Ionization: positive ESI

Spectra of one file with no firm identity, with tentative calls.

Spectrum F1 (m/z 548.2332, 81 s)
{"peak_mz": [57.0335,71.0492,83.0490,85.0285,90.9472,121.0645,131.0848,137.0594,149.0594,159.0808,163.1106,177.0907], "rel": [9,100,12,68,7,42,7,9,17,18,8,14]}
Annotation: Likely formula C24H34O13 ([M+NH4]+, ion C24H38NO13+).
Possible structures for C24H34O13 [M+NH4]+ (probability): CC(=CCc1c(OC2OC(COC3OC(C)C(O)C(O)C3O)C(O)C(O)C2O)ccc(O)c1C)C(=O)O (11%); other (89%)
Assigned peaks: 177.0907 C11H13O2+; 163.1106 C11H15O+; 159.0808 C11H11O+; 149.0594 C9H9O2+; 137.0594 C8H9O2+; 131.0848 C10H11+; 121.0645 C8H9O+; 85.0285 C4H5O2+; 83.0490 C5H7O+; 71.0492 C4H7O+; 57.0335 C3H5O+

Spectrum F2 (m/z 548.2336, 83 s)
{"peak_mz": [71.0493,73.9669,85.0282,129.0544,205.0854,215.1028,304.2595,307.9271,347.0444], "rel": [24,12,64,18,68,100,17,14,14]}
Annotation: Likely formula C24H34O13 ([M+NH4]+, ion C24H38NO13+). This scan alone may not settle the call.
Possible structures for C24H34O13 [M+NH4]+ (probability): CC(=CCc1c(OC2OC(COC3OC(C)C(O)C(O)C3O)C(O)C(O)C2O)ccc(O)c1C)C(=O)O (13%); other (87%)
Assigned peaks: 205.0854 C12H13O3+; 129.0544 C6H9O3+; 85.0282 C4H5O2+; 71.0493 C4H7O+

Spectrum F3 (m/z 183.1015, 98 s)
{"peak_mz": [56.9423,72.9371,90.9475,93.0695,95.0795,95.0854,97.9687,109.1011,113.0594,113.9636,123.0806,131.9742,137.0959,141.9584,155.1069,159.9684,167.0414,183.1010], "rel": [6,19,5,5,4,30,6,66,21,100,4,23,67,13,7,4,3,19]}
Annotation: Ion formula C10H15O3+; adduct and structure open.
Assigned peaks: 183.1010 C10H15O3+ (precursor); 155.1069 C9H15O2+ (loss of CO); 137.0959 C9H13O+ (loss of CH2O2); 123.0806 C8H11O+ (loss of C2H4O2); 113.0594 C6H9O2+ (loss of C4H6O); 109.1011 C8H13+ (loss of C2H2O3); 95.0854 C7H11+ (loss of C3H4O3); 93.0695 C7H9+ (loss of C3H6O3)
